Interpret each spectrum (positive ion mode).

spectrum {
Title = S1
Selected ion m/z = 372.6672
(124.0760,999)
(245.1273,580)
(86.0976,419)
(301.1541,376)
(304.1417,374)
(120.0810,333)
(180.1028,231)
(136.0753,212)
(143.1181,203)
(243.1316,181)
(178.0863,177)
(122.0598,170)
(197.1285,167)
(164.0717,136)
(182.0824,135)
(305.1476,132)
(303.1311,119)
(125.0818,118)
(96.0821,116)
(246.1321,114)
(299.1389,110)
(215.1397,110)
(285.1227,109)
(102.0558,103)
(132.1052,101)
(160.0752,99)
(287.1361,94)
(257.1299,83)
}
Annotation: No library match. Formula: undetermined. Fragments with one fitting formula: 143.1181 C7H15N2O+, 124.0760 C7H10NO+, 120.0810 C8H10N+. Possible markers: 120.0810 (phenylalanine immonium). tR 4.0 min.

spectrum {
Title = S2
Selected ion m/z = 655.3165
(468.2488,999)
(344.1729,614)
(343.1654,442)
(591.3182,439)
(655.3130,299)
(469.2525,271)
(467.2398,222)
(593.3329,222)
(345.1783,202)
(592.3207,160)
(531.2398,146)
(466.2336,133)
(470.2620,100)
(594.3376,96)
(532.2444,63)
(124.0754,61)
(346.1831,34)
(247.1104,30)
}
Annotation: Ion formula probably C34H47N4O7S+. tR 4.3 min.
Fragment ions: 124.0754 C7H10NO+; 468.2488 C32H36OS+•; 531.2398 C32H35O7+ loss of C2H12N4S; 591.3182 C33H43N4O6+ loss of CH4OS; 593.3329 C33H45N4O6+ loss of CH2OS; 655.3130 precursor

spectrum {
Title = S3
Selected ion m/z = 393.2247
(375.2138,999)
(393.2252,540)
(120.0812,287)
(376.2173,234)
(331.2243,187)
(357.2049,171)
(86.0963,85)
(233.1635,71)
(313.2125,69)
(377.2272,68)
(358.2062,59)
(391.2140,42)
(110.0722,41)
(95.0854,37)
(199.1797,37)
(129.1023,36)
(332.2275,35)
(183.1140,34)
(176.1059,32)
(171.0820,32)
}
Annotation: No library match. Formula: undetermined. Mass differences fit 2 H2O to 357.2049. Fragments with one fitting formula: 120.0812 C8H10N+, 86.0963 C5H12N+. Possible markers: 120.0812 (phenylalanine immonium). tR 4.4 min.

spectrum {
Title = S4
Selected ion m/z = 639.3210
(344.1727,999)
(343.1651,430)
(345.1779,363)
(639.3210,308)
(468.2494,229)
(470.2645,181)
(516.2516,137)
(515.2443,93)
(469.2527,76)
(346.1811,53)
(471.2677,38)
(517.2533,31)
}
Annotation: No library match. Tentative formulas, best first: C34H47N4O6S+ 0.09. tR 4.7 min.

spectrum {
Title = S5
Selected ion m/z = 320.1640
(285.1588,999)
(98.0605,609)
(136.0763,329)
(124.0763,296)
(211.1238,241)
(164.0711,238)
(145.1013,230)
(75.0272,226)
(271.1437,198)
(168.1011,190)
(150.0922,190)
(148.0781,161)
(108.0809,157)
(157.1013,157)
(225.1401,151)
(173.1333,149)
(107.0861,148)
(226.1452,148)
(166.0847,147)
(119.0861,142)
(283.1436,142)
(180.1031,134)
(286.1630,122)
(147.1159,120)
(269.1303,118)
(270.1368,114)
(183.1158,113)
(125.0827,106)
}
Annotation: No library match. Formula: undetermined. Fragments with one fitting formula: 173.1333 C13H17+, 157.1013 C12H13+, 145.1013 C11H13+, 136.0763 C8H10NO+, 125.0827 C5H9N4+, 124.0763 C7H10NO+, 119.0861 C9H11+, 108.0809 C7H10N+, 107.0861 C8H11+, 98.0605 C5H8NO+. Possible markers: 136.0763 (tyrosine immonium). tR 4.7 min.

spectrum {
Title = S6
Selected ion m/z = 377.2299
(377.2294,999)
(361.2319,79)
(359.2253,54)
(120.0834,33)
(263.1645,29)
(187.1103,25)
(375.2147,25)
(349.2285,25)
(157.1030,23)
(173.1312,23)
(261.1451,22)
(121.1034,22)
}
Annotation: Likely formula C20H34O5 ([M+Na]+, ion C20H34NaO5+). tR 4.7 min.

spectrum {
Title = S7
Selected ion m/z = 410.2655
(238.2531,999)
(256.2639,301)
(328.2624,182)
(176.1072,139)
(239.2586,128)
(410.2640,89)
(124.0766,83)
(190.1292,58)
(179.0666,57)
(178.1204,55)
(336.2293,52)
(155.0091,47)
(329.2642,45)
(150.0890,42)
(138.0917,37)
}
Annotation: Tentatively the lipid LPE O-14:1 (C19H40NO6P, [M+H]+). tR 6.1 min.
Fragment ions: 124.0766 C7H10NO+; 176.1072 C11H14NO+; 238.2531 C16H32N+ loss of C3H9O6P; 256.2639 C16H34NO+ loss of C3H7O5P; 410.2640 precursor

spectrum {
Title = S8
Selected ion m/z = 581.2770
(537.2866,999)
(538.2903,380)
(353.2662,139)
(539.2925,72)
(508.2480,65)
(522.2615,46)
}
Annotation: Ion formula probably C25H48NaO11S+. What was isolated is the M+2 isotope of that ion. tR 7.4 min.

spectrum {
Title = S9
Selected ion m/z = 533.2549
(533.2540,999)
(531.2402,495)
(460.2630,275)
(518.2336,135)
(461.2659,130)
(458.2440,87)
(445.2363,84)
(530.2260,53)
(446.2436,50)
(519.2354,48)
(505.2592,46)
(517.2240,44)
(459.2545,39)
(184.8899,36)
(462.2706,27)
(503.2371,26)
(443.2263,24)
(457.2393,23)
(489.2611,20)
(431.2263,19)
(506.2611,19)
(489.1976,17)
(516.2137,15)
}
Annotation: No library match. Tentative formulas, best first: C33H33N4O3+ 0.10. tR 9.1 min.

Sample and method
Species: Kyphosus cinerascens
Acquired on: maXis
Preparation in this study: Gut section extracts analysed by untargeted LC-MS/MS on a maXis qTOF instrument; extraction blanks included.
Setting: wild-caught
Material: hindgut
Treatment: wild diet
Study: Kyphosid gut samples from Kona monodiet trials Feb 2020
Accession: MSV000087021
